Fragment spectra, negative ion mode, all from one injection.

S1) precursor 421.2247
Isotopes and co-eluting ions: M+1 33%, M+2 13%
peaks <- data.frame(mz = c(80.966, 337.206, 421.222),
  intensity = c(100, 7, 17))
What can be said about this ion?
[M-H]- of C20H38O7S; best candidate, uncertain: Docusate, CCCCC(CC)COC(=O)CC(C(=O)OCC(CC)CCCC)S(=O)(=O)O. Class: Fatty Acyls. Observed at 21 s.
Assigned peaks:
80.966 = HO3S-
337.206 = C16H33O5S-
421.222 = C20H37O7S- precursor
Possible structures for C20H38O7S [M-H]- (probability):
Docusate, CCCCC(CC)COC(=O)CC(C(=O)OCC(CC)CCCC)S(=O)(=O)O (0.51)
CC(COC(=O)CC(C(=O)OCC(C)CC(C)(C)C)S(=O)(=O)O)CC(C)(C)C (0.09)
1,4-dioctoxy-1,4-dioxobutane-2-sulfonic acid, CCCCCCCCOC(=O)CC(C(=O)OCCCCCCCC)S(=O)(=O)O (0.08)
1,4-di(octan-4-yloxy)-1,4-dioxobutane-2-sulfonic acid, CCCCC(CCC)OC(=O)CC(C(=O)OC(CCC)CCCC)S(=O)(=O)O (0.05)
1,4-di(octan-2-yloxy)-1,4-dioxobutane-2-sulfonic acid, CCCCCCC(C)OC(=O)CC(C(=O)OC(C)CCCCCC)S(=O)(=O)O (0.04)
none of these (0.23)

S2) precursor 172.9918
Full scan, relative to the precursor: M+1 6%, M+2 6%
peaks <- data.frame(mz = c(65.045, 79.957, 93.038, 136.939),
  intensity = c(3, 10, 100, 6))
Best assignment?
The ion is C6H5O4S-. This scan alone may not settle the call. Some main peaks are unassigned, so the spectrum may be mixed. Observed at 21 s.

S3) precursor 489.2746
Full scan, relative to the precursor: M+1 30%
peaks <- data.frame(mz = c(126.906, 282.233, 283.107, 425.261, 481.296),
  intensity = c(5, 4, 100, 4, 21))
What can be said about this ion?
Ion C28H42O5P-, likely [M-H]- of C28H43O5P; structure open. This scan alone may not settle the call. Observed at 23 s.
Assigned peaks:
283.107 = C14H20O4P-

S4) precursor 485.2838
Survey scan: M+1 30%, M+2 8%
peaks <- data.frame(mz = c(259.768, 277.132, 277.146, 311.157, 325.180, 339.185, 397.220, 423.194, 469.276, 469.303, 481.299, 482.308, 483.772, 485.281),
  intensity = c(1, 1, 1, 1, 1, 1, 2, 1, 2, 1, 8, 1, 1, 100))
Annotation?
Ion formula probably C22H45O9S-. Another ion of the same compound would help confirm this. Observed at 24 s.

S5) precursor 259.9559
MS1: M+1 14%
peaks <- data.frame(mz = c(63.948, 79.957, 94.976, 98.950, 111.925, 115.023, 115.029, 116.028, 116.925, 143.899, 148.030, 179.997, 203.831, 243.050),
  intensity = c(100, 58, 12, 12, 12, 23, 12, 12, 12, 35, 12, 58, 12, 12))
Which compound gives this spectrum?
Likely inorganic or metal-containing ion. Observed at 20 s.

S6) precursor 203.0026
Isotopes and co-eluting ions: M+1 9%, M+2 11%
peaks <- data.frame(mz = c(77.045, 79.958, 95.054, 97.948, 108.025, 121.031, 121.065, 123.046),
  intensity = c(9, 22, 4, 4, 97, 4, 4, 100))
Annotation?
Ion C7H7O5S-, likely [M-H]- of C7H8O5S; structure open. This scan alone may not settle the call. Observed at 24 s.
Assigned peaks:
123.046 = C7H7O2-

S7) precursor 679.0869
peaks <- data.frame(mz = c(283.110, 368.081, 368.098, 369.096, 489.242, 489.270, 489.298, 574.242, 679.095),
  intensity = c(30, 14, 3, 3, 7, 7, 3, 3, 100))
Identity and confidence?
Unassigned. The spectrum may be mixed. Observed at 19 s.

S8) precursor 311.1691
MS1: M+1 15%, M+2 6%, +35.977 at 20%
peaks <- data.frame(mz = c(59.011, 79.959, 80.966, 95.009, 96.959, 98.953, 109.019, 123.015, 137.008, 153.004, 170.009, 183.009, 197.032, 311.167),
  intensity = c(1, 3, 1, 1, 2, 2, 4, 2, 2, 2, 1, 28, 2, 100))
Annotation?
Ion formula probably C17H27O3S-. May be an in-source fragment. Observed at 23 s.

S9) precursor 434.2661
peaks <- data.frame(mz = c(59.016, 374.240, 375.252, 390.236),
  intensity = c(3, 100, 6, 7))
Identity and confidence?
Ion formula probably C23H36N3O5-. Another ion of the same compound would help confirm this. Some main peaks are unassigned, so the spectrum may be mixed. Observed at 29 s.

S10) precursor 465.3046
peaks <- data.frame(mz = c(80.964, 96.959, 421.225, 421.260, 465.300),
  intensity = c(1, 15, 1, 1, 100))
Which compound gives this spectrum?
[M-H]- of C27H46O4S; a weak lead is cholesterol sulfate, CC(C)CCCC(C)C1CCC2C3CC=C4CC(OS(=O)(=O)O)CCC4(C)C3CCC12C or something close to it. Class: Steroids and steroid derivatives. Observed at 21 s.
Assigned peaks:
80.964 = HO3S-
96.959 = HO4S-
465.300 = C27H45O4S- precursor
Possible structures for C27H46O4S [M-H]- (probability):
cholesterol sulfate, CC(C)CCCC(C)C1CCC2C3CC=C4CC(OS(=O)(=O)O)CCC4(C)C3CCC12C (0.41)
CC(C)CCCC(C)C1CCC2C3CC=C4C(OS(=O)(=O)O)CCCC4(C)C3CCC12C (0.11)
CC(CCC(C)(C)C)C1CCC2C3CC=C4CC(OS(=O)(=O)O)CCC4(C)C3CCC12C (0.10)
CC(C)CCCC(C)C1CCC2C3CC=C4CCCC(OS(=O)(=O)O)C4(C)C3CCC12C (0.10)
CC(C)CCCC(C)C1CC2C3CC=C4CC(OS(=O)(=O)O)CCC4(C)C3CCC2(C)C1 (0.08)
none of these (0.20)

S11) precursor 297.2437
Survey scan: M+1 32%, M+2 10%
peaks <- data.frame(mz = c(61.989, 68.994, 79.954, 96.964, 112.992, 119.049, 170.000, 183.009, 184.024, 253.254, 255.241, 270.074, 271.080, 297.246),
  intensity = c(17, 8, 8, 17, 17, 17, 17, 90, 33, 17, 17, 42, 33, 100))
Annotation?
The ion is C18H33O3-. This scan alone may not settle the call. Observed at 31 s.

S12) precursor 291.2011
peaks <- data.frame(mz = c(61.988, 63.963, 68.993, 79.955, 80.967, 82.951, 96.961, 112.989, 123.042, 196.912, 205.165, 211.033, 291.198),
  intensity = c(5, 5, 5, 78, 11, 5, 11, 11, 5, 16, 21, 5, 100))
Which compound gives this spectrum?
The ion is C15H31O3S-. This scan alone may not settle the call. Some main peaks are unassigned, so the spectrum may be mixed. Observed at 28 s.

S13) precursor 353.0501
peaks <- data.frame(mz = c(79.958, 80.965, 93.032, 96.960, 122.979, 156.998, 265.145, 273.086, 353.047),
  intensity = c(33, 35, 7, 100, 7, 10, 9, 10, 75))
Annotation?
Likely inorganic or metal-containing ion. The spectrum may be mixed. Observed at 23 s.

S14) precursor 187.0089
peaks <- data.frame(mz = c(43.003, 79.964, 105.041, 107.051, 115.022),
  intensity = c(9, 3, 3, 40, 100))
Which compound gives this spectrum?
Precursor loses SO3 to 107.051. Formula candidates: C7H7O4S- 0.43. The spectrum may be mixed. Observed at 28 s.

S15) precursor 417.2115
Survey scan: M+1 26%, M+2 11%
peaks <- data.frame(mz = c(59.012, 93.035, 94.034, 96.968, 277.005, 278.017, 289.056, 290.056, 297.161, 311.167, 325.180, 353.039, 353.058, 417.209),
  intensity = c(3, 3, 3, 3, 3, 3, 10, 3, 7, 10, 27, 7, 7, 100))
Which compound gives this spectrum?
Ion formula probably C18H38ClO6S-. Another ion of the same compound would help confirm this. Observed at 25 s.

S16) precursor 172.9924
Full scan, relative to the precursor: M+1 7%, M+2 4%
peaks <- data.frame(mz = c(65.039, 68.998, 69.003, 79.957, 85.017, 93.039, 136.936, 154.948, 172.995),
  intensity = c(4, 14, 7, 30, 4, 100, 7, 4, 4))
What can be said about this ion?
The ion is C6H5O4S-. This scan alone may not settle the call. Some main peaks are unassigned, so the spectrum may be mixed. Observed at 26 s.

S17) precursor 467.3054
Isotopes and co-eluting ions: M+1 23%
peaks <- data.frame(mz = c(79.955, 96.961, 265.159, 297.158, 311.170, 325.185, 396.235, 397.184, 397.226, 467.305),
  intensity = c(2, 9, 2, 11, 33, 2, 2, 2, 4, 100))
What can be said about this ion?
Ion formula probably C27H45O4S-. The selected precursor is its M+2 isotope peak. Observed at 26 s.

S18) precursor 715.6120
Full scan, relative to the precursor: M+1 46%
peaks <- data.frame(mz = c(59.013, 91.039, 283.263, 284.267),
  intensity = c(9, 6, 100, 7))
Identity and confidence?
Low-mass fragments fit 91.039 C3H7O3-, 59.013 C2H3O2-. Observed at 31 s.

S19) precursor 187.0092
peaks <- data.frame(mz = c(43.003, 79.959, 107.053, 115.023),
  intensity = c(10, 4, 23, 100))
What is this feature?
[M-H]- of C7H8O4S; best candidate, uncertain: p-Cresol sulfate, Cc1ccc(OS(=O)(=O)O)cc1. Class: Organic sulfuric acids and derivatives. This scan alone may not settle the call. The spectrum may be mixed. Observed at 27 s.
Assigned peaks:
115.023 = C5H7OS-
Possible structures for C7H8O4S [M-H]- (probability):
p-Cresol sulfate, Cc1ccc(OS(=O)(=O)O)cc1 (0.64)
o-cresol sulfate, Cc1ccccc1OS(=O)(=O)O (0.04)
none of these (0.32)

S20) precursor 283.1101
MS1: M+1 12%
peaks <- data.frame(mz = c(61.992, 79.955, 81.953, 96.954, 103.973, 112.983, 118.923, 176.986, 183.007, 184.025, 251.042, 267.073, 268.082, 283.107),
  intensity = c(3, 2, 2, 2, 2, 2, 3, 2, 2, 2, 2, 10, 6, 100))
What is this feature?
Ion formula probably C16H15N2O3-. This scan alone may not settle the call. Observed at 27 s.

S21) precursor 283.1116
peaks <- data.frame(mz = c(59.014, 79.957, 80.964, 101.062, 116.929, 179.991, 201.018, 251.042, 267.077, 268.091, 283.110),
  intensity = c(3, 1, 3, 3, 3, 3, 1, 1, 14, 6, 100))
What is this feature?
Ion formula probably C16H15N2O3-. This scan alone may not settle the call. Observed at 20 s.
Assigned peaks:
59.014 = C2H3O2-
101.062 = C5H9O2-
267.077 = C15H11N2O3-
283.110 = C16H15N2O3- precursor
Possible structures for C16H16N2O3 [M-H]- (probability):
3-(3,4-dimethoxyphenyl)-N-pyridin-4-ylprop-2-enamide, COc1ccc(C=CC(=O)Nc2ccncc2)cc1OC (0.33)
none of these (0.67)

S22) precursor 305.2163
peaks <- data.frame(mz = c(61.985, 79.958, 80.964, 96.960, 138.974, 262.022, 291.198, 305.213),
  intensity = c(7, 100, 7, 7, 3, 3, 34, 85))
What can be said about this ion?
[M-H]- of C16H34O3S; a weak lead is 1-Hexadecanesulfonic acid, CCCCCCCCCCCCCCCCS(=O)(=O)O or something close to it. Observed at 28 s.
Assigned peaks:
291.198 = C15H31O3S-
305.213 = C16H33O3S- precursor
Possible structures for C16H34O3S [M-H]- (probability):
1-Hexadecanesulfonic acid, CCCCCCCCCCCCCCCCS(=O)(=O)O (0.60)
hexadecane-5-sulfonic acid, CCCCCCCCCCCC(CCCC)S(=O)(=O)O (0.05)
hexadecane-2-sulfonic acid, CCCCCCCCCCCCCCC(C)S(=O)(=O)O (0.04)
hexadecane-6-sulfonic acid, CCCCCCCCCCC(CCCCC)S(=O)(=O)O (0.03)
none of these (0.28)

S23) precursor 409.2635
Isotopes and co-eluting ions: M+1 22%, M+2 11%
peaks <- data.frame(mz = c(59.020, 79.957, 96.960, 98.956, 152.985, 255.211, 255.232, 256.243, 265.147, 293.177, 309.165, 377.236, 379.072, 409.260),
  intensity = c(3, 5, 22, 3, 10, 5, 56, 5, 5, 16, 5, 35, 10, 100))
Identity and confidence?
Precursor loses CH4O to 377.236. Formula candidates: C20H41O6S- 0.65. Under C20H41O6S-: fragments: 377.236 C19H37O5S-, 293.177 C14H29O4S-, 265.147 C12H25O4S-, 255.232 C16H31O2-, 255.211 C19H27-, 152.985 C3H5O5S-, 96.960 HO4S-. Observed at 22 s.

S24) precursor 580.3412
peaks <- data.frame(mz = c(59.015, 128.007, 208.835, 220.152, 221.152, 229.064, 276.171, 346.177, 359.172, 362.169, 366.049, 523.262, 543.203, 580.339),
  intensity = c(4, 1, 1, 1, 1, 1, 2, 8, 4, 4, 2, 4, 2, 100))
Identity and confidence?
Low-mass fragments fit 59.015 C2H3O2-. Observed at 29 s.

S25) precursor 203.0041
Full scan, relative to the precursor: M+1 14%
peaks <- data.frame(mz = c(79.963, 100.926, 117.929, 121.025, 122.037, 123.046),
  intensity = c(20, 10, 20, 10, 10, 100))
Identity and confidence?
Ion C7H7O5S-, likely [M-H]- of C7H8O5S; structure open. Class: Organic sulfuric acids and derivatives. This scan alone may not settle the call. Observed at 19 s.
Assigned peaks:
123.046 = C7H7O2-
Possible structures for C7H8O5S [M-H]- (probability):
2-Methoxyphenol sulfate, COc1ccccc1OS(=O)(=O)O (0.23)
3-Methoxyphenol sulfate, COc1cccc(OS(=O)(=O)O)c1 (0.07)
none of these (0.70)

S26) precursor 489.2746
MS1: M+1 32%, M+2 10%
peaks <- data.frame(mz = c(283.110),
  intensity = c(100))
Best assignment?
Ion C28H42O5P-, likely [M-H]- of C28H43O5P; structure open. Observed at 19 s.
Assigned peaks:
283.110 = C14H20O4P-

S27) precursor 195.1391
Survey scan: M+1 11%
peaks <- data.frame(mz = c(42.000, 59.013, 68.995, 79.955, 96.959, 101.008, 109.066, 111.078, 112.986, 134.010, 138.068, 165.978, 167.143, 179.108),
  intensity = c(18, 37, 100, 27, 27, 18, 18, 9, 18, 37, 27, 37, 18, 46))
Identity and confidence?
Ion C12H19O2-, likely [M-H]- of C12H20O2; structure open. Some main peaks are unassigned, so the spectrum may be mixed. Observed at 30 s.

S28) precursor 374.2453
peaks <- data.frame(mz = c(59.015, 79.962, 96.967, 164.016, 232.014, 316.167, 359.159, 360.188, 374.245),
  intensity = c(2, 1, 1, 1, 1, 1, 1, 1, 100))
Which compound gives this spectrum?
Ion formula probably C21H32N3O3-. This scan alone may not settle the call. Observed at 28 s.

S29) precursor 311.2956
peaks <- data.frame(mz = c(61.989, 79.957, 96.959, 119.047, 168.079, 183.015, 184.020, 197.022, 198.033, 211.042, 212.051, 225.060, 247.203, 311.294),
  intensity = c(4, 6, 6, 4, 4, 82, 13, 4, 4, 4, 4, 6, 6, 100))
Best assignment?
Ion formula probably C20H39O2-. Observed at 30 s.

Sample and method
Organism or sample type: Homo sapiens
Acquired on: ABI Sciex 6600 TripleTOF
Preparation in this study: Cells washed with PBS, extracted with cold methanol/acetonitrile (1:1), dried, redissolved in acetonitrile/water; HILIC (BEH Amide) with ammonium acetate/hydroxide and acetonitrile gradient; AB Sciex 6600 TripleTOF, positive and negative modes.
Genotype: circLARP2 knockout
Strain: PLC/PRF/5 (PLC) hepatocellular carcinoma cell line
Material: Cultured cells
Sample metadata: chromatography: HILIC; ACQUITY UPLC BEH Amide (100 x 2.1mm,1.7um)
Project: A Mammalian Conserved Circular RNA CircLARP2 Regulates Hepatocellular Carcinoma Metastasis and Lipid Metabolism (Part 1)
